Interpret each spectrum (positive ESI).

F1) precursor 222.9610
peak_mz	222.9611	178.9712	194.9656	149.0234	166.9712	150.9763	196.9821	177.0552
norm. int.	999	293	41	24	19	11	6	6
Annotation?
Likely inorganic or metal-containing ion. Confidence 0.80. RT = 0.6 min

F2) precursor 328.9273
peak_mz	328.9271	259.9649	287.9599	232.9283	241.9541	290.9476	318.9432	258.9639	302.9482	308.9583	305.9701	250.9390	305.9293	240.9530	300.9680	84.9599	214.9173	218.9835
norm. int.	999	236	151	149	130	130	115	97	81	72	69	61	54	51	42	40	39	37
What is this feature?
Likely inorganic or metal-containing ion. Confidence 0.80. RT = 0.6 min

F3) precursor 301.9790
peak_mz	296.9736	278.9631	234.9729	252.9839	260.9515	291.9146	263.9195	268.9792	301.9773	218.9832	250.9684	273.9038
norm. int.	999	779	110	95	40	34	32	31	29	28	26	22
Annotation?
Likely inorganic or metal-containing ion. Confidence 0.80. RT = 0.6 min

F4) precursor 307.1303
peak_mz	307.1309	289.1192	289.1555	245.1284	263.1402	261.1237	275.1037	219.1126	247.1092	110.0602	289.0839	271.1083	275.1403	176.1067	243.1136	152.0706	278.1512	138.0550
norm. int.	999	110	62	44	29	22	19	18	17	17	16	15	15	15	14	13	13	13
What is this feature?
Neutral losses: H2O to 289.1192, CH4O to 275.1037, CO2 to 263.1402, C2H4O2 to 247.1092. By mass alone: 152.0706 C8H10NO2+, 138.0550 C7H8NO2+, 110.0602 C6H8NO+. No confident formula. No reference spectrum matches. RT = 0.7 min

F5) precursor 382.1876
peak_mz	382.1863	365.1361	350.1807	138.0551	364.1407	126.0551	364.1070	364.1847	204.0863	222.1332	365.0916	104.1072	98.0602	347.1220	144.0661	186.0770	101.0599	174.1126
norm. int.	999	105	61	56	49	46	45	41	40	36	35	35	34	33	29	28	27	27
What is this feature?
By mass alone: 174.1126 C8H16NO3+, 144.0661 C6H10NO3+, 138.0551 C7H8NO2+, 126.0551 C6H8NO2+, 104.1072 C5H14NO+, 101.0599 C5H9O2+, 98.0602 C5H8NO+. No confident formula. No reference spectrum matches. RT = 0.7 min

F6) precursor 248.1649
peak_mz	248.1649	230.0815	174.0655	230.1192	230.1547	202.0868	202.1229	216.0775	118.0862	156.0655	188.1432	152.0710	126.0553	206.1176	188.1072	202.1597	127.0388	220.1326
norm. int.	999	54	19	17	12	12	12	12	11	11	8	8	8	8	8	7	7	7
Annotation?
Tentative composition C15H22NO2+. RT = 0.8 min

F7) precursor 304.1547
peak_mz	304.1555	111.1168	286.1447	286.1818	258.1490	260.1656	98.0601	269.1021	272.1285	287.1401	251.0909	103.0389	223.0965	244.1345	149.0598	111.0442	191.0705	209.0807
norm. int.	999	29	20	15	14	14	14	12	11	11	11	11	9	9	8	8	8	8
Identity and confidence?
Likely formula C17H21NO4 ([M+H]+, ion C17H22NO4+). Confidence 0.83. RT = 0.8 min.
Assigned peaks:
- 98.0601 = C5H8NO+
- 103.0389 = C4H7O3+
- 111.0442 = C6H7O2+
- 111.1168 = C8H15+
- 149.0598 = C9H9O2+
- 191.0705 = C11H11O3+
- 209.0807 = C11H13O4+ (loss of C6H9N)
- 223.0965 = C12H15O4+ (loss of C5H7N)
- 258.1490 = C16H20NO2+ (loss of CH2O2)
- 260.1656 = C16H22NO2+ (loss of CO2)
- 272.1285 = C16H18NO3+ (loss of CH4O)
- 286.1447 = C17H20NO3+ (loss of H2O)
- 304.1555 = C17H22NO4+ precursor
Candidates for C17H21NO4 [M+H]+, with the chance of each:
- 12% COC1=C(C)C(=O)OC12C(=O)C(C)=C1CCCN3CCCC132 (in silico)
- 4% Hydromorphinol, CN1CCC23c4c5ccc(O)c4OC2C(O)CCC3(O)C1C5
- 4% Cephalezomine H, OC1CC23CCCN2CCc2cc4c(cc2C3C1O)OCO4
- 80% not listed

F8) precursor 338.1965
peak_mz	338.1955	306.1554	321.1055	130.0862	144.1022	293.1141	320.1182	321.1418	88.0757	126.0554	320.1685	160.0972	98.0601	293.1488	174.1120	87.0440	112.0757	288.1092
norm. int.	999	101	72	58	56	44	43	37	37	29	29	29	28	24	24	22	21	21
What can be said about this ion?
The ion is C18H28NO5+. This ion alone may not settle the call. Confidence 0.94. RT = 0.8 min.
Assigned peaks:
- 87.0440 = C4H7O2+
- 88.0757 = C4H10NO+
- 98.0601 = C5H8NO+
- 112.0757 = C6H10NO+
- 126.0554 = C6H8NO2+
- 130.0862 = C6H12NO2+
- 144.1022 = C7H14NO2+
- 160.0972 = C7H14NO3+
- 174.1120 = C8H16NO3+
- 338.1955 = C18H28NO5+ precursor

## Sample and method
Source given for the study: Ocean Environmental Samples
Mass spectrometer: Q Exactive
Study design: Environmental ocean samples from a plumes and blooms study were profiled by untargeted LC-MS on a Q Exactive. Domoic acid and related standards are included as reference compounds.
Method: Q Exactive LC-MS
Dataset: 220420 PlumesBlooms EnvMetabOrbi
Tags: Ocean
